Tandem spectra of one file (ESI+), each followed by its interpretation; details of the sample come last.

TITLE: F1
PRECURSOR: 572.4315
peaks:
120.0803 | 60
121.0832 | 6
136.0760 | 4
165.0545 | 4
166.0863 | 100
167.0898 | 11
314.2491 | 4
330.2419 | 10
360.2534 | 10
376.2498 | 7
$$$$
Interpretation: Fragments with one fitting formula: 166.0863 C9H12NO2+, 120.0803 C8H10N+. Retention time: 573 s.

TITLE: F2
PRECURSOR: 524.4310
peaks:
116.0699 | 100 [C5H10NO2+]
117.0743 | 4
118.0858 | 41 [C5H12NO2+]
177.1635 | 4 [C13H21+]
195.1742 | 4 [C13H23O+]
264.2344 | 5
266.2491 | 5
310.2387 | 63
311.2419 | 11
312.2522 | 11 [C18H34NO3+]
$$$$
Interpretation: C31H58NO5+; most likely C31H57NO5 as [M+H]+. No structure assigned. Likely class: Carboxylic acids and derivatives. Retention time: 568 s.

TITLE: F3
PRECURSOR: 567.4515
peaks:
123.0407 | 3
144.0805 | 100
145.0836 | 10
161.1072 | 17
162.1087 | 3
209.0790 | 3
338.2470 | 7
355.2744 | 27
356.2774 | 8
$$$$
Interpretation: Fragments with one fitting formula: 161.1072 C10H13N2+, 144.0805 C10H10N+. Retention time: 591 s.

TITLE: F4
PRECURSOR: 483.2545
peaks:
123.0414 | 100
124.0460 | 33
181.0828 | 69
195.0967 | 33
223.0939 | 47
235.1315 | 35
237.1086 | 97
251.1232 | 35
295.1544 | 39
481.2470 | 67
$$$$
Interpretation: Unassigned. Retention time: 675 s.

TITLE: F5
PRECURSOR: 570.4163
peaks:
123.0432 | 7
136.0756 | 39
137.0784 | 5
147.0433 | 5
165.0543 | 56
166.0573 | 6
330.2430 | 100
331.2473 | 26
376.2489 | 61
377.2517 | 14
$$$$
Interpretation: Tentative formulas, best first: C35H56NO5+, score 0.84. If C35H56NO5+: assigned ions: 376.2489 C22H34NO4+, 330.2430 C21H32NO2+, 165.0543 C9H9O3+, 147.0433 C9H7O2+, 123.0432 C7H7O2+. Retention time: 574 s.

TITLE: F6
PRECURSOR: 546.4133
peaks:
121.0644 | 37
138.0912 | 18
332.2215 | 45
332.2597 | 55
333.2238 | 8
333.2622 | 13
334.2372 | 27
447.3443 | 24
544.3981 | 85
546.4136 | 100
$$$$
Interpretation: Tentative composition C31H57NNaO5+. Another ion of the same compound would help confirm this. Retention time: 567 s.

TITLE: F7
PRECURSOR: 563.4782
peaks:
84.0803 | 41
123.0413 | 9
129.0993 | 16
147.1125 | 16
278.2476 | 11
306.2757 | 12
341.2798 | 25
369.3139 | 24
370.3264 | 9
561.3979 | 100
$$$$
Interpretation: Tentative composition C34H63N2O4+. Retention time: 553 s.

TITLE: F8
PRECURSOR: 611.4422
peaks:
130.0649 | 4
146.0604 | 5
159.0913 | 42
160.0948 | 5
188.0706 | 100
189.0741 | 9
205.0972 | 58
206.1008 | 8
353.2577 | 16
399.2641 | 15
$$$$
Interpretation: Fragments with one fitting formula: 159.0913 C10H11N2+. Tentative formulas, best first: C37H59N2O5+, score 0.48. Retention time: 561 s.

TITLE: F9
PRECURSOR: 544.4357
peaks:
121.0645 | 99 [C8H9O+]
122.0673 | 10
123.0422 | 4
138.0915 | 50 [C8H12NO+]
139.0947 | 5
177.1634 | 5 [C13H21+]
332.2201 | 18 [C20H30NO3+]
332.2593 | 100
333.2626 | 28
334.2645 | 3
$$$$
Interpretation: Tentative composition C34H58NO4+. Retention time: 569 s.

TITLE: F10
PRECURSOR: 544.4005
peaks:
121.0645 | 67 [C8H9O+]
122.0673 | 6
138.0910 | 37 [C8H12NO+]
332.2209 | 22 [C20H30NO3+]
332.2589 | 100 [C21H34NO2+]
333.2266 | 5
333.2622 | 23
334.2354 | 7 [C20H32NO3+]
447.3474 | 5 [C28H47O4+ (C5H7NO lost)]
544.3979 | 50 [C33H54NO5+ precursor]
$$$$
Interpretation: Tentative composition C33H54NO5+. Retention time: 568 s.

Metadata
Instrument: maXis
Material: synthetic N-acyl amide mixture from C13:1 fatty acid
Run type: standard
Method: LC-MS/MS positive mode, maXis Q-ToF
Data set: Synthetic mixtures of acyl amides
Tags: acyl amides, lipid
Repository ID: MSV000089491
